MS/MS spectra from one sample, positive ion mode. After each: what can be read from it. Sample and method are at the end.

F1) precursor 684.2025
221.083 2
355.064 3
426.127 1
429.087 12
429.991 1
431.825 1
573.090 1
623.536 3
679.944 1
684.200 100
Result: Reads as siloxane background ion. This scan alone may not settle the call. Confidence 0.93. It comes off at 426 s.

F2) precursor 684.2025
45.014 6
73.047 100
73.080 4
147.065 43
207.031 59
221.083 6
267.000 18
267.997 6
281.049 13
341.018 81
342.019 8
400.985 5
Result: Reads as siloxane background ion. Confidence 0.95. It comes off at 426 s.

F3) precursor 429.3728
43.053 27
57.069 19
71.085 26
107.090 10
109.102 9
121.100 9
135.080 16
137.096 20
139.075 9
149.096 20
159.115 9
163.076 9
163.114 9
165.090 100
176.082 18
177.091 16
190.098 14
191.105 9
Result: Likely formula C29H48O2 ([M+H]+, ion C29H49O2+). Confidence 0.83. It comes off at 426 s.
Ranked candidates for C29H48O2 [M+H]+: Cc1c(C)c2c(c(C)c1O)C=CC(C)(CCCC(C)CCCC(C)CCCC(C)C)O2 (30%) | CC(=CCC1=C(C)C(=O)C(C)=C(C)C1=O)CCCC(C)CCCC(C)CCCC(C)C (7%) | none of these (63%)

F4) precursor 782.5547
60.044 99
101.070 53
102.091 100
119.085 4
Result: Low-mass fragments fit 101.070 C4H9N2O+, 60.044 C2H6NO+. No confident formula. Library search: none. It comes off at 427 s.

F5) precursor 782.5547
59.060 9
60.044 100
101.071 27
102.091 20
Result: Low-mass fragments fit 101.071 C4H9N2O+, 60.044 C2H6NO+, 59.060 C2H7N2+. No confident formula. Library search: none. It comes off at 427 s.

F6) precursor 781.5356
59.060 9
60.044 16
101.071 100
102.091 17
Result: Low-mass fragments fit 101.071 C4H9N2O+, 60.044 C2H6NO+, 59.060 C2H7N2+. No confident formula. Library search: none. It comes off at 427 s.

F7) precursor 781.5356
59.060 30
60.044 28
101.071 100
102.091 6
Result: Low-mass fragments fit 101.071 C4H9N2O+, 60.044 C2H6NO+, 59.060 C2H7N2+. No confident formula. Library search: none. It comes off at 427 s.

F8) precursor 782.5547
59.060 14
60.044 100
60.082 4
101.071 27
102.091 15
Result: Low-mass fragments fit 101.071 C4H9N2O+, 60.044 C2H6NO+, 59.060 C2H7N2+. No confident formula. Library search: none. It comes off at 429 s.

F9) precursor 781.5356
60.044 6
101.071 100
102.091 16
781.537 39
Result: Low-mass fragments fit 101.071 C4H9N2O+, 60.044 C2H6NO+. No confident formula. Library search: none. It comes off at 429 s.

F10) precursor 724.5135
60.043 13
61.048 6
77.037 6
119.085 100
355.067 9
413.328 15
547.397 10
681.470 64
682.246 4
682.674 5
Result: Low-mass fragments fit 119.085 C9H11+, 60.043 C2H6NO+. Tentative formulas, best first: C44H70NO7+, score 0.17. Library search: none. It comes off at 429 s.

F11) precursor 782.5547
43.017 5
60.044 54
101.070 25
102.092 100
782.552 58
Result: Low-mass fragments fit 102.092 C5H12NO+, 101.070 C4H9N2O+, 60.044 C2H6NO+, 43.017 C2H3O+. No confident formula. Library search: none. It comes off at 431 s.

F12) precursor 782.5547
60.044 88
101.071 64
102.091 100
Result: Low-mass fragments fit 102.091 C5H12NO+, 101.071 C4H9N2O+, 60.044 C2H6NO+. No confident formula. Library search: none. It comes off at 431 s.

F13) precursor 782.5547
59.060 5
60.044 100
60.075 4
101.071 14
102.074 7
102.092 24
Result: Low-mass fragments fit 102.092 C5H12NO+, 101.071 C4H9N2O+, 60.044 C2H6NO+, 59.060 C2H7N2+. No confident formula. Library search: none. It comes off at 431 s.

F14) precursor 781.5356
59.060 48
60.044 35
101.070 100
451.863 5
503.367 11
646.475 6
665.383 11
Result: Low-mass fragments fit 101.070 C4H9N2O+, 60.044 C2H6NO+, 59.060 C2H7N2+. No confident formula. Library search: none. It comes off at 431 s.

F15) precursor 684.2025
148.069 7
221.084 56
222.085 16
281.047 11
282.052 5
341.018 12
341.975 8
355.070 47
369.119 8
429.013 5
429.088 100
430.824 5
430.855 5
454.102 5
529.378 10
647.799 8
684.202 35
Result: Reads as siloxane background ion. Confidence 0.95. It comes off at 432 s.

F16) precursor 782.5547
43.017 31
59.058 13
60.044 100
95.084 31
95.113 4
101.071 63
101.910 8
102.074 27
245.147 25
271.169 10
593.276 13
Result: Low-mass fragments fit 101.071 C4H9N2O+, 60.044 C2H6NO+, 43.017 C2H3O+. No confident formula. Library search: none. It comes off at 432 s.

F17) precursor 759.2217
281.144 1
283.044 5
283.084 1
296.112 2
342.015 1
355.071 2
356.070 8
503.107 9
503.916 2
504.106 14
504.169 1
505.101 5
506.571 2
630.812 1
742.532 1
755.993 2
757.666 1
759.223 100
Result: Reads as siloxane background ion. This scan alone may not settle the call. Confidence 0.90. It comes off at 433 s.

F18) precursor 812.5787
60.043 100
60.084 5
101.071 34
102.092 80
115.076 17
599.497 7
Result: Low-mass fragments fit 115.076 C6H11O2+, 102.092 C5H12NO+, 101.071 C4H9N2O+, 60.043 C2H6NO+. No confident formula. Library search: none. It comes off at 433 s.

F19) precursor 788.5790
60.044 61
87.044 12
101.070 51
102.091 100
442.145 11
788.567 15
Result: Low-mass fragments fit 101.070 C4H9N2O+, 87.044 C4H7O2+, 60.044 C2H6NO+. No confident formula. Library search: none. It comes off at 435 s.

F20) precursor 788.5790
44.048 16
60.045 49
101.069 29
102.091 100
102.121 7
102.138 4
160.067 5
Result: Low-mass fragments fit 60.045 C2H6NO+, 44.048 C2H6N+. No confident formula. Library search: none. It comes off at 435 s.

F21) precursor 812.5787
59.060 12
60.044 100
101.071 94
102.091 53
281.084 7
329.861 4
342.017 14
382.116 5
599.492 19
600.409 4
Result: Low-mass fragments fit 102.091 C5H12NO+, 101.071 C4H9N2O+, 60.044 C2H6NO+, 59.060 C2H7N2+. No confident formula. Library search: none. It comes off at 436 s.

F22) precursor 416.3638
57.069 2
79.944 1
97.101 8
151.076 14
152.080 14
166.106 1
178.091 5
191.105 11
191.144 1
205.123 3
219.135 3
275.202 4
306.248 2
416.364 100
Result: Low-mass fragments fit 151.076 C9H11O2+, 97.101 C7H13+, 57.069 C4H9+. No confident formula. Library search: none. It comes off at 436 s.

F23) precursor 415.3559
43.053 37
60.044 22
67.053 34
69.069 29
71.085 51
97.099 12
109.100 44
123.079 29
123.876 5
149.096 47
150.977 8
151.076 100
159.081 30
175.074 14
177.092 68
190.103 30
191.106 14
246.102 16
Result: Best ion formula, uncertain: C28H47O2+. Class: Prenol lipids. Confidence 0.60. It comes off at 437 s.
Ranked candidates for C28H46O2 [M+H]+: CC(C)=CCCC(C)CCCC(C)CCCC1(C)CCc2cc(O)c(C)c(C)c2O1 (6%) | CC(C)=CCCC(C)CCCC(C)CCCC1(C)CCc2c(C)c(O)cc(C)c2O1 (4%) | CC(=CCCC1(C)CCc2cc(O)c(C)c(C)c2O1)CCCC(C)CCCC(C)C (4%) | CC(=CCCC1(C)CCc2c(C)c(O)cc(C)c2O1)CCCC(C)CCCC(C)C (4%) | none of these (82%)

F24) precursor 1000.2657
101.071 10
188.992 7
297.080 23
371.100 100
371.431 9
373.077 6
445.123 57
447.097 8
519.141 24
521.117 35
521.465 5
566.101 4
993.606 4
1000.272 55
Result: Reads as siloxane background ion. This scan alone may not settle the call. Confidence 0.92. It comes off at 438 s.

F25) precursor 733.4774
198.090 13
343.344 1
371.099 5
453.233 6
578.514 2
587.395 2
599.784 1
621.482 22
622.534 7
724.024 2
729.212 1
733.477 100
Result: Best ion formula, uncertain: C42H70O8P+. This scan alone may not settle the call. It comes off at 439 s.

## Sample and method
Organism or sample type: Thapsia garganica
Preparation in this study: Tissues snap frozen, stored at -20C, extracted and analysed by LC-MS on an Agilent 6545 Q-TOF.
Project: Thapsia Chemical Defense
